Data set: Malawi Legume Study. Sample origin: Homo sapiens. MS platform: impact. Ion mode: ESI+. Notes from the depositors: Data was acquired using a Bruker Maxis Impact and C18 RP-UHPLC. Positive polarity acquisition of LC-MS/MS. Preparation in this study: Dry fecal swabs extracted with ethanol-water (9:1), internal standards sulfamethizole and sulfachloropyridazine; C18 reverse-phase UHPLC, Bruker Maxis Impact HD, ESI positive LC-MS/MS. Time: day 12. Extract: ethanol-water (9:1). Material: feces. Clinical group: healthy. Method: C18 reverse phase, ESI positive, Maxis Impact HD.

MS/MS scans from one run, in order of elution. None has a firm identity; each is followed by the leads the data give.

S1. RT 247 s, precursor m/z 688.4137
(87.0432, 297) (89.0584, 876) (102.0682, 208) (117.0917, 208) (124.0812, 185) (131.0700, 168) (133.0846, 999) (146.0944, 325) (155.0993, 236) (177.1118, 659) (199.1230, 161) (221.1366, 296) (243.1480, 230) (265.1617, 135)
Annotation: By mass alone: 117.0917 C6H13O2+, 87.0432 C4H7O2+. No formula scored well. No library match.

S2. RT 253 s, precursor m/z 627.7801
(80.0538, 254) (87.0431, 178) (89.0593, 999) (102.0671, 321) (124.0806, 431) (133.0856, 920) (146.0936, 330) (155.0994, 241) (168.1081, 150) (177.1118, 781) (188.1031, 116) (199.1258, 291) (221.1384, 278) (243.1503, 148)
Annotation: By mass alone: 89.0593 C4H9O2+, 87.0431 C4H7O2+. No formula scored well. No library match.

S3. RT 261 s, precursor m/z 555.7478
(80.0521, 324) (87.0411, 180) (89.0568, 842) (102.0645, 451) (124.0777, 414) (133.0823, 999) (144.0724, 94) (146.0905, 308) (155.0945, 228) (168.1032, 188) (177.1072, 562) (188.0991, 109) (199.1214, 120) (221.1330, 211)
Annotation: By mass alone: 168.1032 C9H14NO2+. No formula scored well. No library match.

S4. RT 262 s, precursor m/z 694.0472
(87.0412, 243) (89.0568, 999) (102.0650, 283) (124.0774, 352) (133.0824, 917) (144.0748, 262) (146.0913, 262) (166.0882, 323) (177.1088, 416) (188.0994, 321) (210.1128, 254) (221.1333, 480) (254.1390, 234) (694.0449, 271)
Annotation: By mass alone: 146.0913 C5H12N3O2+, 102.0650 C3H8N3O+. No formula scored well. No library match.

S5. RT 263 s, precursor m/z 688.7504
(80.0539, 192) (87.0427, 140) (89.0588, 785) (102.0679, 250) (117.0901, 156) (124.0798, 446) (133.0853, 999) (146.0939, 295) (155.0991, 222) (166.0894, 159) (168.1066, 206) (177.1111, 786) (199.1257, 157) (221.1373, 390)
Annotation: By mass alone: 89.0588 C4H9O2+. No formula scored well. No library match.

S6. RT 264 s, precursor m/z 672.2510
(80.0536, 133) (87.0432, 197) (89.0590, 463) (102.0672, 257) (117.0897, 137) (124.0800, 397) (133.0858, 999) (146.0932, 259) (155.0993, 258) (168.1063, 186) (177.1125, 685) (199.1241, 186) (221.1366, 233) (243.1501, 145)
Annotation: By mass alone: 89.0590 C4H9O2+, 87.0432 C4H7O2+. No formula scored well. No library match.

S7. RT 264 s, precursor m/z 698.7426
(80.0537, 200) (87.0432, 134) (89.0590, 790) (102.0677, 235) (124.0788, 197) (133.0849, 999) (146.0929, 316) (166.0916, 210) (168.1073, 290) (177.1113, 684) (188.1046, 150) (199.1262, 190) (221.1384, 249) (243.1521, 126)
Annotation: By mass alone: 89.0590 C4H9O2+, 87.0432 C4H7O2+. No formula scored well. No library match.

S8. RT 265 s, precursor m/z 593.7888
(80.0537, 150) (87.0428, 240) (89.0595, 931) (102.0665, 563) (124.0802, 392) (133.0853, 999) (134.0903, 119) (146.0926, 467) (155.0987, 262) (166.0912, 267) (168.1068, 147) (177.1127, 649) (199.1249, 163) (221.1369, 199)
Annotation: By mass alone: 89.0595 C4H9O2+, 87.0428 C4H7O2+. No formula scored well. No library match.

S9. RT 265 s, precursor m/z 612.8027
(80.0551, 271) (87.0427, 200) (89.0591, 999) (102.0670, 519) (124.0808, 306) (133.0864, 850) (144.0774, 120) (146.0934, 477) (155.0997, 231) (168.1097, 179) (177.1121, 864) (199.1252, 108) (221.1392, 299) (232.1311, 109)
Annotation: By mass alone: 89.0591 C4H9O2+. No formula scored well. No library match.
